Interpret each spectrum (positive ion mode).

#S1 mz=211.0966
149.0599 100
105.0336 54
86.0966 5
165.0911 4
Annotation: Likely 2-(2-Hydroxyethoxy)ethyl benzoate, O=C(OCCOCCO)c1ccccc1 (C11H14O4, [M+H]+). Observed at 440 s.
Possible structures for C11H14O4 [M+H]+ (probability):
  0.74 2-(2-Hydroxyethoxy)ethyl benzoate, O=C(OCCOCCO)c1ccccc1
  0.26 something else

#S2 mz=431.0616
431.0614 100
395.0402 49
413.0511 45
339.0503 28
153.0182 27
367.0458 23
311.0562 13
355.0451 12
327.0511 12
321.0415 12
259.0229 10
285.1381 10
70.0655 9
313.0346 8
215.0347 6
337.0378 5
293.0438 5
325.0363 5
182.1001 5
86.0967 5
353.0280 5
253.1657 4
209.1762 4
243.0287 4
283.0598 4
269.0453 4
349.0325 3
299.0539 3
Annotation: Losses from the precursor: H2O to 413.0511, 2 H2O to 395.0402, CH2O2 + H2O to 367.0458. By mass alone: 86.0967 C5H12N+, 70.0655 C4H8N+. No confident formula. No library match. Observed at 441 s.

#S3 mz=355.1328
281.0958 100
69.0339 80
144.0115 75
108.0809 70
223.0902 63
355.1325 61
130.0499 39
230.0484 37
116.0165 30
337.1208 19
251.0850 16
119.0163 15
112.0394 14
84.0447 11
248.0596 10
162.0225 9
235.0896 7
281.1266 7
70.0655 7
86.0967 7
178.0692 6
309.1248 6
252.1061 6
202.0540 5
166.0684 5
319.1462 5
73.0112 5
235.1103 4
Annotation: Losses from the precursor: C5H8O4 to 223.0902. C16H23N2O5S+; most likely C16H22N2O5S as [M+H]+. No structure assigned. Observed at 451 s.

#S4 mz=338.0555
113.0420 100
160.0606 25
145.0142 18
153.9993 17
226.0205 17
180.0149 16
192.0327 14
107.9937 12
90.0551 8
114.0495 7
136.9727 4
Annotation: Ion formula probably C12H20NO4S3+. Observed at 454 s.

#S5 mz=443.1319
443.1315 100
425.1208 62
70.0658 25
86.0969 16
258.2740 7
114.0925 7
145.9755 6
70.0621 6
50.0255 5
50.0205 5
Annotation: Losses from the precursor: H2O to 425.1208. By mass alone: 86.0969 C5H12N+. No confident formula. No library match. Observed at 456 s.

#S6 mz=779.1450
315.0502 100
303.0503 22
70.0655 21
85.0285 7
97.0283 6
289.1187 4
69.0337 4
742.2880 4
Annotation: By mass alone: 97.0283 C5H5O2+, 85.0285 C4H5O2+, 70.0655 C4H8N+. No confident formula. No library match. Observed at 465 s.

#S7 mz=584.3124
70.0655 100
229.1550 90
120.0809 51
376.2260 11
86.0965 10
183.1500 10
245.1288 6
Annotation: By mass alone: 120.0809 C8H10N+, 86.0965 C5H12N+, 70.0655 C4H8N+. Formula candidates: C35H42N3O5+ 0.44. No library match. Observed at 465 s.

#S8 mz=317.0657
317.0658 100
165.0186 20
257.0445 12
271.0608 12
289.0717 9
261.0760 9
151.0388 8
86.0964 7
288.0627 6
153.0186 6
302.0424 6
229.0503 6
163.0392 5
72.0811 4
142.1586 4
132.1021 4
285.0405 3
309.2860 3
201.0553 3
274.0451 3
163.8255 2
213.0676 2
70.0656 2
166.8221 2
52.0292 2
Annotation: Losses from the precursor: CO to 289.0717, CH4O to 285.0405, CH2O2 to 271.0608, C2H4O2 to 257.0445. By mass alone: 151.0388 C8H7O3+, 132.1021 C6H14NO2+, 86.0964 C5H12N+, 72.0811 C4H10N+, 70.0656 C4H8N+. No confident formula. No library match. Observed at 468 s.

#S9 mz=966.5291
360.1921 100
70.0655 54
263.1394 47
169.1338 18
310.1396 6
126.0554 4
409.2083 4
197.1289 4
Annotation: Ion formula probably C48H72N9O12+. Observed at 479 s.

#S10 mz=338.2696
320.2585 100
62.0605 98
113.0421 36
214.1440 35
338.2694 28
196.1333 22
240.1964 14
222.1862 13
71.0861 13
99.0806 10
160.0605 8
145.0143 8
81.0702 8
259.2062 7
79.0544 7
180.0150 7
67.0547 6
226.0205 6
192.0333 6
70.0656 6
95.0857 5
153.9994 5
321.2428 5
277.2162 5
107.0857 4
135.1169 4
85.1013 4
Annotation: Losses from the precursor: H2O to 320.2585. Tentatively the lipid NAE 18:3;O (C20H35NO3, [M+H]+). Observed at 480 s.

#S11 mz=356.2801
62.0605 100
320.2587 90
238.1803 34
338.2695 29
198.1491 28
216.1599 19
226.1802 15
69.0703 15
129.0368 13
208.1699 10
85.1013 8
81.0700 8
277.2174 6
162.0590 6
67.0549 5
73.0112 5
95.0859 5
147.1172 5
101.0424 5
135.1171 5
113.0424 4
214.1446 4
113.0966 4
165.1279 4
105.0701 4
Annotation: Losses from the precursor: H2O to 338.2695, 2 H2O to 320.2587. Main product ions: 338.2695 C20H36NO3+, 320.2587 C20H34NO2+, 238.1803 C14H24NO2+, 62.0605 C2H8NO+. Tentatively the lipid NAE 18:2;O2 (C20H37NO4, [M+H]+). Observed at 481 s.

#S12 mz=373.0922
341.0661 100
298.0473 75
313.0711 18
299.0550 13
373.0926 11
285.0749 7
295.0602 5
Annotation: Losses from the precursor: CH4O to 341.0661, C2H4O2 to 313.0711. Peaks explained: 341.0661 C18H13O7+, 313.0711 C17H13O6+. C19H17O8+; most likely C19H16O8 as [M+H]+. No structure assigned. Observed at 496 s.

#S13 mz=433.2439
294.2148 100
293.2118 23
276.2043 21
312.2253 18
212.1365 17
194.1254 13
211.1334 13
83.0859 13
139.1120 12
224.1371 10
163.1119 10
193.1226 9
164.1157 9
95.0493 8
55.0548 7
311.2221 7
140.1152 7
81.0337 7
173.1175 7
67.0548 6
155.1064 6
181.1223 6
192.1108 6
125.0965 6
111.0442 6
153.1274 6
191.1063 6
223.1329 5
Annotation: By mass alone: 163.1119 C11H15O+, 139.1120 C9H15O+, 95.0493 C6H7O+, 83.0859 C6H11+, 55.0548 C4H7+. No confident formula. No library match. Observed at 499 s.

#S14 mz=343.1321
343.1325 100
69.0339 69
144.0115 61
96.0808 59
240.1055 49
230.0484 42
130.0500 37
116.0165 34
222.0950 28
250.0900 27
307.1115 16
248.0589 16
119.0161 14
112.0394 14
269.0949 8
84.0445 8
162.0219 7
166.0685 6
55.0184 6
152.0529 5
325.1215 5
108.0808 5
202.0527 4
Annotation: Losses from the precursor: 2 H2O to 307.1115. Fragments: 240.1055 C12H18NO2S+, 230.0484 C9H12NO4S+, 144.0115 C5H6NO2S+, 130.0500 C5H8NO3+, 96.0808 C6H10N+, 69.0339 C4H5O+. Ion formula probably C15H23N2O5S+. Likely class: Carboxylic acids and derivatives. Observed at 500 s.

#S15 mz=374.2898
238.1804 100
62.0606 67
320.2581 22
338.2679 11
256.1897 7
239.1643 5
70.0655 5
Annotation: Losses from the precursor: 2 H2O to 338.2679, 3 H2O to 320.2581. Composition C20H40NO5+; not identified further. Much of the strong signal is not assigned to this ion. Observed at 505 s.

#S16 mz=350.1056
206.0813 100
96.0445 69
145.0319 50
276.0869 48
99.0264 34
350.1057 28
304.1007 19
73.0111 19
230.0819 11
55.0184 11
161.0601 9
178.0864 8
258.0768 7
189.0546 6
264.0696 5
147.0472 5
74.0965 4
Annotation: Losses from the precursor: CH2O2 to 304.1007. C17H20NO5S+; most likely C17H19NO5S as [M+H]+. No structure assigned. Observed at 506 s.
Possible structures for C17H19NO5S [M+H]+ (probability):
  0.11 C=CCSCC(NCc1cc(=O)oc2c(C)c(O)ccc12)C(=O)O (in silico)
  0.89 something else

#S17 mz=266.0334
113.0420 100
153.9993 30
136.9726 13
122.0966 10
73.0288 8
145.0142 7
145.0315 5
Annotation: Ion formula probably C9H16NO2S3+. Observed at 506 s.

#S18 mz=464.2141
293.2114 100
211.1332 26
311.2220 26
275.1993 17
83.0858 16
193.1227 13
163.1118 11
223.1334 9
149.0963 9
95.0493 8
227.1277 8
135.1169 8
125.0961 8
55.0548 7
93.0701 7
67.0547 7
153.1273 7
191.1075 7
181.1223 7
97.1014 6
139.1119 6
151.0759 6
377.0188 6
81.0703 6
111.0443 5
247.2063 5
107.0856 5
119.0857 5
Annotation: Formula candidates: C20H34NO11+ 0.51. The first would be C20H30O11 as [M+NH4]+. If C20H34NO11+: peaks explained: 293.2114 C18H29O3+, 211.1332 C12H19O3+. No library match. Observed at 508 s.

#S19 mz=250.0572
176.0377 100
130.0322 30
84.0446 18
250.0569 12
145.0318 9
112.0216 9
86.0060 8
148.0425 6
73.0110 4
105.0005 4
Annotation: Formula candidates: C9H16NO3S2+ 0.74. The first would be C9H15NO3S2 as [M+H]+. If C9H16NO3S2+: peaks explained: 176.0377 C6H10NO3S+, 130.0322 C5H8NOS+, 84.0446 C4H6NO+. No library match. Observed at 511 s.

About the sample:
Source: Bacteroides thetaiotaomicron
Acquired on: Q Exactive
Sample: extract: C18 SPE, methanol-water (1:1); time: 72 h; method: C18 reverse phase, positive mode, Q Exactive; treatment: Onions extract; strain: VPI-5482; medium: PSB
Dataset: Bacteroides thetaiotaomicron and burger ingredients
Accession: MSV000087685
